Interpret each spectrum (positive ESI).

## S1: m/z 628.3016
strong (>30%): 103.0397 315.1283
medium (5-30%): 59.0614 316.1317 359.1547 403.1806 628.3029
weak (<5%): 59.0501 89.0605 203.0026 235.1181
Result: By mass alone: 103.0397 C4H7O3+, 59.0614 C2H7N2+. Tentative formulas, best first: C24H46N5O14+ (score 0.16, explains 97%). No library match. Eluted at 4.4 min.

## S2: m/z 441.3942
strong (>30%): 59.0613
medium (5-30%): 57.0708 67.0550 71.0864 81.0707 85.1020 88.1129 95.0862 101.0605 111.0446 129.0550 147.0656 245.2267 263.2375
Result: Likely formula C27H52O4 ([M+H]+, ion C27H53O4+). Much of the strong signal is not assigned to this ion. Eluted at 4.5 min.

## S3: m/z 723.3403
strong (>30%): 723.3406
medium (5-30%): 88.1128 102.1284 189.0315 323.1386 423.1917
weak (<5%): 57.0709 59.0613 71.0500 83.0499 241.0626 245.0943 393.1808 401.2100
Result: Likely formula C35H58O10P2 ([M+Na]+, ion C35H58NaO10P2+). This ion alone may not settle the call. Eluted at 4.6 min.
Peaks: m/z 723.3406 C35H58NaO10P2+ (precursor); m/z 83.0499 C5H7O+; m/z 71.0500 C4H7O+; m/z 57.0709 C4H9+

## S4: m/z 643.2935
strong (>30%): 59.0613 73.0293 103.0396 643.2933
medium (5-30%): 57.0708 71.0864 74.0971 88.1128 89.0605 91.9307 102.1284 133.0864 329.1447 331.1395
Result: By mass alone: 103.0396 C4H7O3+, 102.1284 C6H16N+, 89.0605 C4H9O2+, 88.1128 C5H14N+, 74.0971 C4H12N+, 73.0293 C3H5O2+, 71.0864 C5H11+, 59.0613 C2H7N2+, 57.0708 C4H9+. Often a marker: 89.0605 (polyethylene glycol unit); isomers are possible. Tentative formulas, best first: C26H47N2O16+ (score 0.08, explains 86%). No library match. Eluted at 4.6 min.

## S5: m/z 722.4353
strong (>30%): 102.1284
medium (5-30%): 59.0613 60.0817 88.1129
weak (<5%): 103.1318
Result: By mass alone: 102.1284 C6H16N+, 88.1129 C5H14N+, 60.0817 C3H10N+, 59.0613 C2H7N2+. No confident formula. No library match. Eluted at 4.5 min.

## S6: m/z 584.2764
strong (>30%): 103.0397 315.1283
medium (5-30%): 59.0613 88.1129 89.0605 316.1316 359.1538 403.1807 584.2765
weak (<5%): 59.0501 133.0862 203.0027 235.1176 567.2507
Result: Ion formula probably C27H48Cl2NO8+. Eluted at 4.5 min.
Chance of each structure for C27H44Cl2O8 [M+NH4]+: CCCCCCCCCc1cc(Cl)c(OCCOCCOCCOCCOCCOCC(=O)O)c(Cl)c1 (in silico) 8%; CCCCCCCCCc1ccc(OCCOCCOCCOCCOCCOCC(=O)O)c(Cl)c1Cl (in silico) 3%; none of these 89%
Peaks: m/z 584.2765 C27H48Cl2NO8+ (precursor); m/z 403.1807 C21H33Cl2O3+; m/z 359.1538 C19H29Cl2O2+; m/z 315.1283 C17H25Cl2O+; m/z 203.0027 C9H9Cl2O+; m/z 103.0397 C4H7O3+

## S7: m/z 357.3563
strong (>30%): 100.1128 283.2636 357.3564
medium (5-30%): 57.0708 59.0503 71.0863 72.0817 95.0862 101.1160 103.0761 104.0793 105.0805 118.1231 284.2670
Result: By mass alone: 118.1231 C6H16NO+, 100.1128 C6H14N+, 95.0862 C7H11+, 72.0817 C4H10N+, 71.0863 C5H11+, 59.0503 C3H7O+, 57.0708 C4H9+. No confident formula. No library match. Eluted at 4.6 min.

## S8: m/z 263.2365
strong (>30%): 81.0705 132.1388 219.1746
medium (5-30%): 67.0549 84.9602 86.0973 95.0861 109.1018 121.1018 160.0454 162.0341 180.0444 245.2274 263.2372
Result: By mass alone: 121.1018 C9H13+, 109.1018 C8H13+, 95.0861 C7H11+, 81.0705 C6H9+, 67.0549 C5H7+. No confident formula. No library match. Eluted at 4.4 min.

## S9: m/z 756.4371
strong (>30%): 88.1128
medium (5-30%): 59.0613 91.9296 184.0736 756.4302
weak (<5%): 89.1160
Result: By mass alone: 88.1128 C5H14N+, 59.0613 C2H7N2+. No confident formula. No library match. Eluted at 4.6 min.

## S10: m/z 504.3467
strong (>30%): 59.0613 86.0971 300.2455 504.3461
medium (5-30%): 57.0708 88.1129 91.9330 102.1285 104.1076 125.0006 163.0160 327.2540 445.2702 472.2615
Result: Ion formula probably C26H51NO6P+. Class: Glycerophospholipids. A better scan would help confirm this. Eluted at 4.4 min.
Peaks: m/z 504.3461 C26H51NO6P+ (precursor); m/z 163.0160 C5H8O4P+; m/z 125.0006 C2H6O4P+; m/z 104.1076 C5H14NO+; m/z 102.1285 C6H16N+; m/z 88.1129 C5H14N+; m/z 86.0971 C5H12N+; m/z 57.0708 C4H9+

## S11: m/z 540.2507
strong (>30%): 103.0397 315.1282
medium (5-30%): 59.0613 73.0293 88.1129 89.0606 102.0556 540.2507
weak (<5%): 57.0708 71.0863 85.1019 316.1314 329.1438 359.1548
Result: Ion formula probably C25H44Cl2NO7+. Eluted at 4.5 min.
Peaks: m/z 540.2507 C25H44Cl2NO7+ (precursor); m/z 359.1548 C19H29Cl2O2+; m/z 315.1282 C17H25Cl2O+; m/z 103.0397 C4H7O3+; m/z 73.0293 C3H5O2+; m/z 57.0708 C4H9+

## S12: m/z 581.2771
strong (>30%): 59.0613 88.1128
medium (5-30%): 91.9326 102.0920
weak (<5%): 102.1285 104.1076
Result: By mass alone: 88.1128 C5H14N+, 59.0613 C2H7N2+. No confident formula. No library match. Eluted at 4.5 min.

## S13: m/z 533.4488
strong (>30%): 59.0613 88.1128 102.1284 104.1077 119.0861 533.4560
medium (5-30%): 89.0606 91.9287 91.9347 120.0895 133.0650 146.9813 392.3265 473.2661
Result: By mass alone: 119.0861 C9H11+, 104.1077 C5H14NO+, 102.1284 C6H16N+, 89.0606 C4H9O2+, 88.1128 C5H14N+, 59.0613 C2H7N2+. Often a marker: 104.1077 (choline); isomers are possible. No confident formula. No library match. Eluted at 4.4 min.

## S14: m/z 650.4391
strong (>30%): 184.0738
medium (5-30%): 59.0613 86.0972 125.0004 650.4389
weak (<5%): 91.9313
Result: Tentatively the lipid PC 25:1;O (C33H65NO9P, [M]+). Eluted at 4.5 min.
Peaks: m/z 650.4389 C33H65NO9P+ (precursor); m/z 125.0004 C2H6O4P+; m/z 86.0972 C5H12N+

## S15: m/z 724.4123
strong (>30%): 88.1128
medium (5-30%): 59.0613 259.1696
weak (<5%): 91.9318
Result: By mass alone: 88.1128 C5H14N+, 59.0613 C2H7N2+. No confident formula. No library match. Eluted at 4.5 min.

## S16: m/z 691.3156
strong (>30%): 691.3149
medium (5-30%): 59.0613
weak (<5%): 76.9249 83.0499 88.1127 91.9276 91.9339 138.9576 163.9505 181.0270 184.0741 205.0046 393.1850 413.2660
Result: By mass alone: 88.1127 C5H14N+, 59.0613 C2H7N2+. No confident formula. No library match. Eluted at 4.5 min.

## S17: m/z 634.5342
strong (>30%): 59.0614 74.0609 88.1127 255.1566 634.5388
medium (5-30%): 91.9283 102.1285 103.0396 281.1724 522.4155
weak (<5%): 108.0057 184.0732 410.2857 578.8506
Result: By mass alone: 103.0396 C4H7O3+, 102.1285 C6H16N+, 88.1127 C5H14N+, 74.0609 C3H8NO+, 59.0614 C2H7N2+. Tentative formulas, best first: C34H72N3O7+ (score 0.11, explains 90%). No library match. Eluted at 4.4 min.

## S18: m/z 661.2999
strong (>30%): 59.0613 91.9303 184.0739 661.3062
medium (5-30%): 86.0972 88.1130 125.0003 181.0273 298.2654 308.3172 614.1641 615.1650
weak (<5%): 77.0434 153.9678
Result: By mass alone: 88.1130 C5H14N+, 86.0972 C5H12N+, 59.0613 C2H7N2+. No confident formula. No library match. Eluted at 4.4 min.

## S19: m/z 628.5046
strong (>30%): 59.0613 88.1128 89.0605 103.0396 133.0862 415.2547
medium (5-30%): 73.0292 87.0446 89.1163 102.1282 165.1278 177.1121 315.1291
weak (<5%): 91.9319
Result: By mass alone: 103.0396 C4H7O3+, 102.1282 C6H16N+, 89.0605 C4H9O2+, 88.1128 C5H14N+, 87.0446 C4H7O2+, 73.0292 C3H5O2+, 59.0613 C2H7N2+. Often a marker: 89.0605 (polyethylene glycol unit); isomers are possible. No confident formula. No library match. Eluted at 4.6 min.

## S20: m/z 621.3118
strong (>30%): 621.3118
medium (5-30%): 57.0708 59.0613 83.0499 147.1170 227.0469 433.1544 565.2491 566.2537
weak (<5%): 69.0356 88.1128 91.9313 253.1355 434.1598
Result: Ion formula probably C33H51O7P2+. Eluted at 4.5 min.
Chance of each structure for C33H50O7P2 [M+H]+: CC(C)(C)c1ccc(OP2OCC3(CO2)COP(=O)(Oc2ccc(C(C)(C)C)cc2C(C)(C)C)OC3)c(C(C)(C)C)c1 30%; none of these 70%
Peaks: m/z 621.3118 C33H51O7P2+ (precursor); m/z 565.2491 C29H43O7P2+ (C4H8 lost); m/z 433.1544 C19H31O7P2+; m/z 227.0469 C10H12O4P+; m/z 147.1170 C11H15+; m/z 83.0499 C5H7O+; m/z 57.0708 C4H9+

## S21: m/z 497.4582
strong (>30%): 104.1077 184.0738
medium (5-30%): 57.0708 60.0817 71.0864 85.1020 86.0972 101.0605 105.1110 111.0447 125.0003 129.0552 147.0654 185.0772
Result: By mass alone: 104.1077 C5H14NO+, 86.0972 C5H12N+, 85.1020 C6H13+, 71.0864 C5H11+, 60.0817 C3H10N+, 57.0708 C4H9+. Often a marker: 104.1077 (choline); isomers are possible. No confident formula. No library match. Eluted at 4.6 min.

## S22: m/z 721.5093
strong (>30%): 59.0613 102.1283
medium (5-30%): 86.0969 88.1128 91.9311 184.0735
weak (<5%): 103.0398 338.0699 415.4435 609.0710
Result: Ion formula probably C36H74NaO12+. This ion alone may not settle the call. Much of the strong signal is not assigned to this ion. Eluted at 4.5 min.

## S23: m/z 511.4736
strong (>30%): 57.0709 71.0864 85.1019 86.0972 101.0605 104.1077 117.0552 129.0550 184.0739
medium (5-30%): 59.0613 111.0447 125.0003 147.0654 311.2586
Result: By mass alone: 117.0552 C5H9O3+, 104.1077 C5H14NO+, 86.0972 C5H12N+, 85.1019 C6H13+, 71.0864 C5H11+, 59.0613 C2H7N2+, 57.0709 C4H9+. Often a marker: 104.1077 (choline); isomers are possible. No confident formula. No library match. Eluted at 4.6 min.

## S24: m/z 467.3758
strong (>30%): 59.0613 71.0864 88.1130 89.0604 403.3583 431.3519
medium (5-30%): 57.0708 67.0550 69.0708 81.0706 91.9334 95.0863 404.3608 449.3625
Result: Ion formula probably C28H51O5+. A better scan would help confirm this. Eluted at 4.4 min.
Peaks: m/z 449.3625 C28H49O4+ (H2O lost); m/z 431.3519 C28H47O3+ (2 H2O lost); m/z 403.3583 C27H47O2+ (CH2O2 + H2O lost); m/z 95.0863 C7H11+; m/z 81.0706 C6H9+; m/z 71.0864 C5H11+; m/z 69.0708 C5H9+; m/z 67.0550 C5H7+; m/z 57.0708 C4H9+

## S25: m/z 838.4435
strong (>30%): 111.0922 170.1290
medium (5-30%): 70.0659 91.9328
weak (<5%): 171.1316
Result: By mass alone: 111.0922 C6H11N2+, 70.0659 C4H8N+. No confident formula. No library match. Eluted at 4.4 min.

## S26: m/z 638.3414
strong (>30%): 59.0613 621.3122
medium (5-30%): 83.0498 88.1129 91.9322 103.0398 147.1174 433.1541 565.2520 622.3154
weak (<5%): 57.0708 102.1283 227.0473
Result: By mass alone: 147.1174 C11H15+, 103.0398 C4H7O3+, 88.1129 C5H14N+, 59.0613 C2H7N2+. Tentative formulas, best first: C30H48N5O10+ (score 0.22, explains 89%); C36H46F2N3O5+ (score 0.10, explains 91%); C39H45FN3O4+ (score 0.09, explains 91%). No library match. Eluted at 4.6 min.

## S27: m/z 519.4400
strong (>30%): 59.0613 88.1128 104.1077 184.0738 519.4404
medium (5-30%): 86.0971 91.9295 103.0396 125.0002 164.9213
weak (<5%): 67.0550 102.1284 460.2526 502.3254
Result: By mass alone: 104.1077 C5H14NO+, 103.0396 C4H7O3+, 88.1128 C5H14N+, 86.0971 C5H12N+, 59.0613 C2H7N2+. Often a marker: 104.1077 (choline); isomers are possible. No confident formula. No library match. Eluted at 4.6 min.

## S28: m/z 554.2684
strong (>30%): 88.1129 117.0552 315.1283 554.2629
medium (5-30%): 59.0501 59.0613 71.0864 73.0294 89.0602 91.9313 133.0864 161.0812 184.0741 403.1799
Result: By mass alone: 117.0552 C5H9O3+, 89.0602 C4H9O2+, 88.1129 C5H14N+, 73.0294 C3H5O2+, 71.0864 C5H11+, 59.0613 C2H7N2+, 59.0501 C3H7O+. No confident formula. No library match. Eluted at 4.4 min.

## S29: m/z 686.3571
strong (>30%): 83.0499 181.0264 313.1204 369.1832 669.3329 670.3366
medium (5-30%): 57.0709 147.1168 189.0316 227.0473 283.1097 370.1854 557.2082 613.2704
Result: Likely formula C34H54O9P2 ([M+NH4]+, ion C34H58NO9P2+). Eluted at 4.5 min.
Peaks: m/z 669.3329 C34H55O9P2+ (NH3 lost); m/z 613.2704 C30H47O9P2+ (C4H11N lost); m/z 557.2082 C26H39O9P2+; m/z 369.1832 C19H30O5P+; m/z 313.1204 C15H22O5P+; m/z 283.1097 C14H20O4P+; m/z 227.0473 C10H12O4P+; m/z 189.0316 C7H10O4P+; m/z 181.0264 C5H10O5P+; m/z 147.1168 C11H15+; m/z 83.0499 C5H7O+; m/z 57.0709 C4H9+

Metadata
Organism: Homo sapiens
Instrument: Q-Exactive
Preparation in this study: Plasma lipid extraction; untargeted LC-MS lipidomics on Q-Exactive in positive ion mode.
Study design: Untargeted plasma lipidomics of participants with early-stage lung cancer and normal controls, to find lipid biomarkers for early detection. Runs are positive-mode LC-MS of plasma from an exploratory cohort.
Method: positive mode LC-MS, Q-Exactive
Material: plasma
Clinical group: early-stage lung cancer
Title: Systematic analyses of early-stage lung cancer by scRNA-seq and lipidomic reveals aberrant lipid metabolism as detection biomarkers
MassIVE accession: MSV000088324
